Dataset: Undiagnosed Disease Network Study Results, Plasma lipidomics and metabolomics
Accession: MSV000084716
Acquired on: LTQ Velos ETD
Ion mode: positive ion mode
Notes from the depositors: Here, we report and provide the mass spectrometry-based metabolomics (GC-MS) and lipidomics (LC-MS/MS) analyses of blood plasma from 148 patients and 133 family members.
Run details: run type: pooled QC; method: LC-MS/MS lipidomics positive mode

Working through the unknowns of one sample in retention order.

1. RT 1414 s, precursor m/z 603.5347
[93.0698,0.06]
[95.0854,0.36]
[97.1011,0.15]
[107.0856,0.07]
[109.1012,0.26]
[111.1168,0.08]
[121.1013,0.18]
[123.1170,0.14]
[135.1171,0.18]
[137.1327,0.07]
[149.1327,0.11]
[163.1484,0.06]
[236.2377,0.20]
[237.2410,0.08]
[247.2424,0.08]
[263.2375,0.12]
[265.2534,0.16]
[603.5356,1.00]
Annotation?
Ion C39H71O4+, likely [M+H-H2O]+ of C39H72O5; structure open.
Assigned peaks: 603.5356 C39H71O4+ precursor; 265.2534 C18H33O+; 263.2375 C18H31O+; 247.2424 C18H31+; 163.1484 C12H19+; 149.1327 C11H17+; 137.1327 C10H17+; 135.1171 C10H15+; 123.1170 C9H15+; 121.1013 C9H13+; 111.1168 C8H15+; 109.1012 C8H13+; 107.0856 C8H11+; 97.1011 C7H13+; 95.0854 C7H11+; 93.0698 C7H9+

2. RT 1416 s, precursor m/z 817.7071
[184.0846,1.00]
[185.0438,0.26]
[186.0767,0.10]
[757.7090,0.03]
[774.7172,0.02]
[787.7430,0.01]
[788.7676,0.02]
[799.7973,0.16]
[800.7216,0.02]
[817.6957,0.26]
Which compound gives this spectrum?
Best ion formula, uncertain: C47H96N2O6P+. The selected precursor is its M+2 isotope peak.

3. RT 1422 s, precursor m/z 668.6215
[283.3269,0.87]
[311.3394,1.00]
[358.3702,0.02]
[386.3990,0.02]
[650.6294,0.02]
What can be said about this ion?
Best ion formula, uncertain: C41H82NO5+. A better scan would help confirm this. Much of the strong signal is not assigned to this ion.

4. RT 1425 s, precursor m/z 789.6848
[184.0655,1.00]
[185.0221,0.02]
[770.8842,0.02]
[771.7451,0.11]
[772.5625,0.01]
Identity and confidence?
A weak lead: SM 40:0;O2, C45H93N2O6P, [M+H]+.

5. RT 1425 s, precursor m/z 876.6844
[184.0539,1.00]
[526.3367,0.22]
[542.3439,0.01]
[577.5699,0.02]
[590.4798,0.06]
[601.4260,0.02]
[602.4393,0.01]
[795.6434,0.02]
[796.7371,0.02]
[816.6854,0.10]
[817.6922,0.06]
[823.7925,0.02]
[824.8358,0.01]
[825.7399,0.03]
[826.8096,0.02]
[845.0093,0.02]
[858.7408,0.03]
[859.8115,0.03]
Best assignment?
Best ion formula, uncertain: C52H95NO7P+. A better scan would help confirm this.

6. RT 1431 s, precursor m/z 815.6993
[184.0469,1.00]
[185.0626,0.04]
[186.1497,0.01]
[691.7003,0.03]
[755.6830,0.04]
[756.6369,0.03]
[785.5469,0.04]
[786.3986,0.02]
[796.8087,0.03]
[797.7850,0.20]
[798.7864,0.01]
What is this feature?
Best ion formula, uncertain: C47H96N2O6P+.

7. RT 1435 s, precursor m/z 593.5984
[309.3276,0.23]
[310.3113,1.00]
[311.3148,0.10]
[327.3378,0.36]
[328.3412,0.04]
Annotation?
Likely CCCCCCCCCCCCCCCCCC(=O)NCCNC(=O)CCCCCCCCCCCCCCCCC or a close isomer (C38H76N2O2, [M+H]+). Class: Fatty Acyls.
Candidates for C38H76N2O2 [M+H]+, with the chance of each: CCCCCCCCCCCCCCCCCC(=O)NCCNC(=O)CCCCCCCCCCCCCCCCC 75%; not listed 25%
Assigned peaks: 327.3378 C20H43N2O+; 310.3113 C20H40NO+; 309.3276 C20H41N2+

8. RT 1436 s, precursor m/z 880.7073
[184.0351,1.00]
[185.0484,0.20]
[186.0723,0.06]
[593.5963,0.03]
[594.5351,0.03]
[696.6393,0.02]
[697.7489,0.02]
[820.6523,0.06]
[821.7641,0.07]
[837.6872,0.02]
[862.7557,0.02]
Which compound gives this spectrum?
Best ion formula, uncertain: C52H97NO7P+. The selected precursor is its M+2 isotope peak.
